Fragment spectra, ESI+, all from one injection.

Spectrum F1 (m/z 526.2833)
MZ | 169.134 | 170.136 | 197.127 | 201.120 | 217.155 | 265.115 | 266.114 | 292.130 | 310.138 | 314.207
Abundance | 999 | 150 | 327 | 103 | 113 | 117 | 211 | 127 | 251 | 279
ion | C9H17N2O+ | - | - | - | C10H21N2O3+ | C8H17N4O6+ | C12H16N3O4+ | C14H18N3O4+ | - | C15H28N3O4+
What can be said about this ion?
Ion C24H40N5O8+, likely [M+H]+ of C24H39N5O8; structure open. (p = 0.82). Elutes at 9.1 min.
Chance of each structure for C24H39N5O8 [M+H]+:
CC(C)C(NC(=O)C(NC(=O)C1CCCN1C(=O)C(NC(=O)C1CCC(=O)N1)C(C)O)C(C)C)C(=O)O (in silico): 15%
none of these: 85%

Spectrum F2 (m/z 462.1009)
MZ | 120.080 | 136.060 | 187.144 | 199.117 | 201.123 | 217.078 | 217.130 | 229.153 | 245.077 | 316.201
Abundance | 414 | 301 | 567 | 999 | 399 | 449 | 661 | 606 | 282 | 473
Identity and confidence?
Candidate ion formulas, none certain: C17H24N3O8S2+, score 0.10. Elutes at 8.7 min.

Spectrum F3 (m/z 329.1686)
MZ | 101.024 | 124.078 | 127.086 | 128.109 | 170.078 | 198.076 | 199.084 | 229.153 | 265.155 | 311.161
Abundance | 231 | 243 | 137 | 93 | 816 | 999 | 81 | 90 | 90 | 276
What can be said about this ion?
Candidate ion formulas, none certain: C13H26N2NaO6+, score 0.39. Neutral losses: H2O to 311.161. Small ions: 128.109 C7H14NO+. Elutes at 9.5 min.

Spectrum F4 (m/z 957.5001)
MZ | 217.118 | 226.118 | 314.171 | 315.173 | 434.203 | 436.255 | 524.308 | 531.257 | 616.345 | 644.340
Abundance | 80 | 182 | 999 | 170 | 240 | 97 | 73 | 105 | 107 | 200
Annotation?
Ion C45H69N10O13+, likely [M+H]+ of C45H68N10O13; structure open. (p = 0.74). Elutes at 9.0 min.

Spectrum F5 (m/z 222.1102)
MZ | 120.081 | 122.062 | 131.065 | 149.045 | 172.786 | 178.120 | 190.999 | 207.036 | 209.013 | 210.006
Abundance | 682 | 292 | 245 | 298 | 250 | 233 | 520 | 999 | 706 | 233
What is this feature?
Neutral losses: CO2 to 178.120. Elutes at 10.1 min.

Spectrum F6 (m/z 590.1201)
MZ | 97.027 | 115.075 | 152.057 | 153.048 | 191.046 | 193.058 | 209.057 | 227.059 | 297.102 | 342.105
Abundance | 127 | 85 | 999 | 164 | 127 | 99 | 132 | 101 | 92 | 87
ion | - | C6H11O2+ | - | - | - | - | - | - | - | -
Identity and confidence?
Ion formula probably C19H25N7O13P+. (p = 0.58). Elutes at 18.4 min.
Chance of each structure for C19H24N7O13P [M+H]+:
N=c1nc(O)c2ncn(C3OC(COP(=O)(O)OC4C(O)C(CO)OC4n4ccc(O)nc4=O)C(O)C3O)c2[nH]1: 20%
Nc1nc2c(ncn2C2OC(CO)C(OP(=O)(O)OCC3OC(n4ccc(=O)[nH]c4=O)C(O)C3O)C2O)c(=O)[nH]1: 8%
Nc1nc2c(ncn2C2OC(COP(=O)(O)OC3C(CO)OC(n4ccc(=O)[nH]c4=O)C3O)C(O)C2O)c(=O)[nH]1: 7%
Nc1nc2c(ncn2C2OC(CO)C(O)C2OP(=O)(O)OC2C(O)C(CO)OC2n2ccc(=O)[nH]c2=O)c(=O)[nH]1: 4%
Nc1nc2c(ncn2C2OC(CO)C(OP(=O)(O)OC3C(CO)OC(n4ccc(=O)[nH]c4=O)C3O)C2O)c(=O)[nH]1: 4%
none of these: 57%

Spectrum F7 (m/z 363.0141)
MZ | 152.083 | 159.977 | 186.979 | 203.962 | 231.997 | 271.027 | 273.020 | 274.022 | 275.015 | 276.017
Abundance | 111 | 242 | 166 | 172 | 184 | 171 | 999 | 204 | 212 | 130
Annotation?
Neutral losses: C6H8O6 to 186.979. Elutes at 14.4 min.

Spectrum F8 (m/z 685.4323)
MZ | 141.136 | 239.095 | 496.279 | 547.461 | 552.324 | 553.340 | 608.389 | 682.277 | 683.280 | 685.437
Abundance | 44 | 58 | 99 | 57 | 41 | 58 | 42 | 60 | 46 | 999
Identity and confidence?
Ion formula probably C42H63NaO4P+. Another ion of the same compound would help confirm this. Elutes at 12.7 min.

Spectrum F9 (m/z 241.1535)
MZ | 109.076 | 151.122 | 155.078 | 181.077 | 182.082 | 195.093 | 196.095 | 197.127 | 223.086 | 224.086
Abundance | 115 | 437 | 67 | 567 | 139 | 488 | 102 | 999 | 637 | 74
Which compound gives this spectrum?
Ion formula probably C12H21N2O3+. This scan alone may not settle the call. Elutes at 8.7 min.

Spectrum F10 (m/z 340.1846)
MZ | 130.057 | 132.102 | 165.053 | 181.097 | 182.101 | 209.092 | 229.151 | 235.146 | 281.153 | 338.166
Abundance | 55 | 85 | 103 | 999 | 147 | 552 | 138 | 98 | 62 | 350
ion | - | C6H14NO2+ | - | C9H13N2O2+ | - | C10H13N2O3+ | - | C13H19N2O2+ | C14H21N2O4+ (loss of C2H5NO) | -
Best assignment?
Ion C16H26N3O5+, likely [M+H]+ of C16H25N3O5; structure open. This scan alone may not settle the call. (p = 0.88). Elutes at 9.2 min.

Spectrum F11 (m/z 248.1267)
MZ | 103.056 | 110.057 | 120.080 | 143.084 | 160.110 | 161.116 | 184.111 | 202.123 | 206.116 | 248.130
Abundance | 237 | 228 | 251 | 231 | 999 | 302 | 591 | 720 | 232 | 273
ion | C8H7+ | - | C8H10N+ | C11H11+ | - | - | C13H14N+ (loss of CH2O2 + H2O) | C13H16NO+ (loss of CH2O2) | C12H16NO2+ (loss of C2H2O) | precursor
Which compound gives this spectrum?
Ion C14H18NO3+, likely [M+H]+ of C14H17NO3; structure open. Class: Carboxylic acids and derivatives. (p = 0.94). Elutes at 11.1 min.
Chance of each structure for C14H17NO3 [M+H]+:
2-(4-oxopent-2-en-2-ylamino)-3-phenylpropanoic acid, CC(=O)C=C(C)NC(Cc1ccccc1)C(=O)O: 45%
none of these: 55%

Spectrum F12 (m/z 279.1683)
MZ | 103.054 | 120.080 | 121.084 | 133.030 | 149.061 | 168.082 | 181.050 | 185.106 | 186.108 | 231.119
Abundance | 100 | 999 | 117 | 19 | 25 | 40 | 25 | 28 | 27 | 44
ion | C8H7+ | C8H10N+ | - | - | - | C12H10N+ | - | - | - | -
Annotation?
[M+H]+ of C15H22N2O3; a weak lead is 2-[[(2S)-2-amino-3-phenylpropanoyl]amino]hexanoic acid, CCCCC(NC(=O)C(N)Cc1ccccc1)C(=O)O or something close to it. Class: Carboxylic acids and derivatives. (p = 0.52). Elutes at 9.0 min.

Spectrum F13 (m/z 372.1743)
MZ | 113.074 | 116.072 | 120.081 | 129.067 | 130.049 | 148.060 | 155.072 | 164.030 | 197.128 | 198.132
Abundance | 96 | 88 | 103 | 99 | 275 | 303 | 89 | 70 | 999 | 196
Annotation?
Small ions: 120.081 C8H10N+, 116.072 C5H10NO2+. Elutes at 9.4 min.

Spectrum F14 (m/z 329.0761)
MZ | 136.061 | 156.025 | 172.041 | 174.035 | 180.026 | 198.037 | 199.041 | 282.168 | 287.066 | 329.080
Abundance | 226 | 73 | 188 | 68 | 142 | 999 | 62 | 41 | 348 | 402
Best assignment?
Candidate ion formulas, none certain: C14H12F3N2O4+, score 0.09. Neutral losses: C2H2O to 287.066. Elutes at 14.3 min.

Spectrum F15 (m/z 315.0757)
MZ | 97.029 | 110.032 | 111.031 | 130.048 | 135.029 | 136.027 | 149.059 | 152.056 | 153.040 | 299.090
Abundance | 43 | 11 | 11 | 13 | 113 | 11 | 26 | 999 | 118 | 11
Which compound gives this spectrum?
Candidate ion formulas, none certain: C11H15N4O5S+, score 0.30. Elutes at 18.4 min.

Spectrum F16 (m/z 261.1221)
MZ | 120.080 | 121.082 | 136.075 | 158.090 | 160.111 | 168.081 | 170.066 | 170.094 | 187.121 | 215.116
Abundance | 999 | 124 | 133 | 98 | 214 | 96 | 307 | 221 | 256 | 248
ion | C8H10N+ | - | C8H10NO+ | - | C11H14N+ | C12H10N+ (loss of C2H7NO3) | - | - | C12H15N2+ (loss of C2H2O3) | C13H15N2O+ (loss of CH2O2)
Annotation?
[M+H]+ of C14H16N2O3; a weak lead is cyclo(Phe-4-Hyp), O=C1C(Cc2ccccc2)N=C(O)C2CC(O)CN12 or something close to it. Class: Carboxylic acids and derivatives. (p = 0.50). Elutes at 9.0 min.
Chance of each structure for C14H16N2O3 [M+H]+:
cyclo(Phe-4-Hyp), O=C1C(Cc2ccccc2)N=C(O)C2CC(O)CN12: 26%
cyclo(-L-Phe-D-6-Hyp), O=C1C(Cc2ccccc2)N=C(O)C2(O)CCCN12: 12%
3S-hydroxylcyclo(S-Pro-S-Phe), O=C1NC(Cc2ccccc2)C(=O)N2C(O)CCC12: 7%
O=C1NC(Cc2ccccc2)C(=O)N2CCC(O)C12: 4%
none of these: 51%

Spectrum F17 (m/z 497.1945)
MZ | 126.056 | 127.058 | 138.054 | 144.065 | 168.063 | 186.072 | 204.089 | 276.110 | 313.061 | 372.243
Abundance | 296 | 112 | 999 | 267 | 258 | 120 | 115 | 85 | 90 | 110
ion | C6H8NO2+ | - | C7H8NO2+ | C6H10NO3+ | - | - | - | C11H18NO7+ | - | -
Best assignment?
[M+H]+ of C19H32N2O13; a weak lead is (NAG)(NAM)-None, CC(=O)NC1C(OC2C(CO)OC(O)C(NC(C)=O)C2OC(C)C(=O)O)OC(CO)C(O)C1O or something close to it. Class: Organooxygen compounds. (p = 0.58). Elutes at 8.2 min.
Chance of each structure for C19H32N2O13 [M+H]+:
(NAG)(NAM)-None, CC(=O)NC1C(OC2C(CO)OC(O)C(NC(C)=O)C2OC(C)C(=O)O)OC(CO)C(O)C1O: 32%
beta-MurNAc-(1->4)-GlcpNAc, CC(=O)NC1C(O)OC(CO)C(OC2OC(CO)C(O)C(OC(C)C(=O)O)C2NC(C)=O)C1O: 19%
CC(=O)NC1C(OC(=O)C(C)OC2C(O)C(CO)OC(O)C2NC(C)=O)OC(CO)C(O)C1O: 4%
none of these: 45%

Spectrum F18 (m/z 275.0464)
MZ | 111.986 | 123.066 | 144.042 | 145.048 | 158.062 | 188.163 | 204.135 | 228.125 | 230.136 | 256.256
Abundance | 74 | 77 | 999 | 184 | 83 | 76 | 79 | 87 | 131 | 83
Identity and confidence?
Ion formula probably C13H11N2O3S+. This scan alone may not settle the call. Some main peaks are unassigned, so the spectrum may be mixed. Elutes at 11.6 min.

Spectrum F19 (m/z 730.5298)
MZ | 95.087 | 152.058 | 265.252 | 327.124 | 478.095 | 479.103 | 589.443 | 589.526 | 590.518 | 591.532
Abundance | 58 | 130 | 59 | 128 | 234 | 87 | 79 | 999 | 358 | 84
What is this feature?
Ion formula probably C40H77NO8P+. This scan alone may not settle the call. Elutes at 18.6 min.

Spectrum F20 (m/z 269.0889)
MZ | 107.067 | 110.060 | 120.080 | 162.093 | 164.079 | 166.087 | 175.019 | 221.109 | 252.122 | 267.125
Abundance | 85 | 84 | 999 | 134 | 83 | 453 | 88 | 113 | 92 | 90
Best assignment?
Candidate ion formulas, none certain: C10H13N4O5+, score 0.19. Elutes at 9.8 min.

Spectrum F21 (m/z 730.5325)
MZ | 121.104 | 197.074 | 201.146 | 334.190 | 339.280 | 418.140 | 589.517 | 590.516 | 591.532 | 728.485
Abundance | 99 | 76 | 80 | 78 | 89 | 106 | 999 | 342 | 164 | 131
ion | - | - | - | - | - | - | C38H69O4+ | C37H68NO4+ | - | -
Which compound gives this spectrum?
Ion formula probably C40H77NO8P+. Class: Glycerophospholipids. (p = 0.87). Elutes at 13.1 min.

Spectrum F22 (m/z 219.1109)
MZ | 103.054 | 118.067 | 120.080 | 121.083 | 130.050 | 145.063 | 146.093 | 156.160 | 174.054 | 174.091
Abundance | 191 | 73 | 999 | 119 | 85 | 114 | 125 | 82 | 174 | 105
ion | C8H7+ | - | C8H10N+ (loss of C4H5NO2) | - | - | - | - | - | C10H8NO2+ (loss of C2H7N) | C11H12NO+ (loss of CH3NO)
What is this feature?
Ion C12H15N2O2+, likely [M+H]+ of C12H14N2O2; structure open. Class: Carboxylic acids and derivatives. This scan alone may not settle the call. (p = 0.87). Elutes at 9.1 min.
Chance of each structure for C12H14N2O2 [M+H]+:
Cyclo(L-Phe-Ala), CC1NC(=O)C(Cc2ccccc2)NC1=O: 21%
none of these: 79%

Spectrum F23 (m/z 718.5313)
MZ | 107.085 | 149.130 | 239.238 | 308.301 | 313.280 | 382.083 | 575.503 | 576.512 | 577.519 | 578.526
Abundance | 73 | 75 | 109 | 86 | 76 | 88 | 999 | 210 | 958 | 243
ion | C8H11+ | - | C16H31O+ | - | - | - | C37H67O4+ | C33H71NO4P+ | C37H69O4+ | C33H73NO4P+
What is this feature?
Ion formula probably C39H77NO8P+. (p = 0.58). Elutes at 18.8 min.

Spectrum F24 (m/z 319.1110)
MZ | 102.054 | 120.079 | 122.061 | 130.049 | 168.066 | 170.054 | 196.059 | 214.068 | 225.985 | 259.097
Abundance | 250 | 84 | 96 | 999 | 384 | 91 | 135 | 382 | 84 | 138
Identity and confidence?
Small ions: 170.054 C6H8N3O3+, 102.054 C4H8NO2+. Elutes at 10.1 min.

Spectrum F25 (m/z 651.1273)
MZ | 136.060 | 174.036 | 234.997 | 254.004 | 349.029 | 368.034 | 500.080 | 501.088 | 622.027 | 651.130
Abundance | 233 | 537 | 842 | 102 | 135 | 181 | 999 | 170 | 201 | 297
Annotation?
Ion formula probably C20H25N10NaO12P+. (p = 0.61). Elutes at 18.5 min.
Chance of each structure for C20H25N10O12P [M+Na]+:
Nc1nc2c(ncn2C2OC(COP(=O)(O)OC3C(CO)OC(n4cnc5c(=O)[nH]c(N)nc54)C3O)C(O)C2O)c(=O)[nH]1: 31%
Nc1nc2c(ncn2C2OC(COP(=O)(O)OC3C(O)C(CO)OC3n3cnc4c(=O)[nH]c(N)nc43)C(O)C2O)c(=O)[nH]1: 12%
Nc1nc2c(ncn2C2OC(COP(=O)(O)OCC3OC(n4cnc5c(=O)[nH]c(N)nc54)C(O)C3O)C(O)C2O)c(=O)[nH]1: 9%
none of these: 48%

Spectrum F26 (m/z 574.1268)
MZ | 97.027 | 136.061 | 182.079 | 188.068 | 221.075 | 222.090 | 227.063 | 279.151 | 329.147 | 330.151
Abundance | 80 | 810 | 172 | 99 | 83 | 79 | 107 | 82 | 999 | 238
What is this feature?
Unknown. Elutes at 10.0 min.

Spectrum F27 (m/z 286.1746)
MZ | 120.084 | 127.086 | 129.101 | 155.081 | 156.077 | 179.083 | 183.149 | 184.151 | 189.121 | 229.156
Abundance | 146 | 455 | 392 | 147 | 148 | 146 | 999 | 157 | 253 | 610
ion | - | C6H11N2O+ | C6H13N2O+ | C7H11N2O2+ | C6H10N3O2+ | - | C10H19N2O+ | - | C8H17N2O3+ (loss of C5H7NO) | C11H21N2O3+ (loss of C2H3NO)
What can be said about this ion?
Ion C13H24N3O4+, likely [M+H]+ of C13H23N3O4; structure open. This scan alone may not settle the call. (p = 0.88). Elutes at 8.4 min.
Chance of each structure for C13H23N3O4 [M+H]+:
Gly-Pro-Ile, CCC(C)C(NC(=O)C1CCCN1C(=O)CN)C(=O)O: 12%
Gly-Pro-Leu, CC(C)CC(NC(=O)C1CCCN1C(=O)CN)C(=O)O: 6%
none of these: 82%

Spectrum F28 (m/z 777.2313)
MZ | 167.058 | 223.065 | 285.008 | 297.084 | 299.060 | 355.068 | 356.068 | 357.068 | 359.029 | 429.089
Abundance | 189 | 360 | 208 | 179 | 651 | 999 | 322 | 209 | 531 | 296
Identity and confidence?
Likely siloxane background ion. (p = 0.95). Elutes at 13.2 min.

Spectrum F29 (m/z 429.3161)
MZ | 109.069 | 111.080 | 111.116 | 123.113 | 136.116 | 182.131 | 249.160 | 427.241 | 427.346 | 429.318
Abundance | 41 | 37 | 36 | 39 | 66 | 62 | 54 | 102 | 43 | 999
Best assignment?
Small ions: 111.116 C8H15+. Elutes at 11.9 min.

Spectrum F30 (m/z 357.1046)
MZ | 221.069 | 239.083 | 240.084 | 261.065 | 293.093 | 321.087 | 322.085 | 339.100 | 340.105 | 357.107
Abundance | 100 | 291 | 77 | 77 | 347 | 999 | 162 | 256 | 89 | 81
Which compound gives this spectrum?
Candidate ion formulas, none certain: C16H16F3N2O4+, score 0.08. Elutes at 10.1 min.

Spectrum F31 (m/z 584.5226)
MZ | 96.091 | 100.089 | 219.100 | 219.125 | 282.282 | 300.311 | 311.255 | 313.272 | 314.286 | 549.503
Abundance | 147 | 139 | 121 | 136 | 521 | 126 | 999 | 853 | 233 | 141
ion | - | - | - | - | C18H36NO+ | - | C19H35O3+ | C19H37O3+ | C22H36N+ | -
Identity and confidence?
Ion formula probably C35H70NO5+. Class: Glycerolipids. (p = 0.75). Elutes at 13.1 min.

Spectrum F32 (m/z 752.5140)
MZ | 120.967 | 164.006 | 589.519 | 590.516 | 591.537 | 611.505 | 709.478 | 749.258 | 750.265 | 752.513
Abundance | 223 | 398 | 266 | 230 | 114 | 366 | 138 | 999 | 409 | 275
ion | C2H2O4P+ | - | - | - | - | - | C38H71NaO8P+ (loss of C2H5N) | - | - | precursor
What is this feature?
Ion formula probably C40H76NNaO8P+. Another ion of the same compound would help confirm this. (p = 0.62). Elutes at 19.0 min.

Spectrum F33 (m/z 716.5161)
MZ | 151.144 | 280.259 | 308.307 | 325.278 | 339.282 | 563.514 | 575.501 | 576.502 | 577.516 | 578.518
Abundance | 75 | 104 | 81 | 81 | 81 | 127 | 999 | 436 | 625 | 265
ion | - | - | - | - | - | C33H72O4P+ | C37H67O4+ | - | - | -
Which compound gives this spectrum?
Probably PE 34:2, C39H74NO8P, as [M+H]+. (p = 0.75). Elutes at 11.5 min.

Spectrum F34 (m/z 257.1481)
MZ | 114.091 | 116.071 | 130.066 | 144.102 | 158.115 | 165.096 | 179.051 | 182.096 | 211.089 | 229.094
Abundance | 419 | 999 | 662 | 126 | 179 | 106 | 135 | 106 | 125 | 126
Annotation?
Small ions: 116.071 C5H10NO2+. Elutes at 9.1 min.

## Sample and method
Species named by the depositors: Colostethus panamansis
Mass spectrometer: maXis
Sample metadata: medium: R2A broth; setting: ventral skin; extract: ethyl acetate
Title: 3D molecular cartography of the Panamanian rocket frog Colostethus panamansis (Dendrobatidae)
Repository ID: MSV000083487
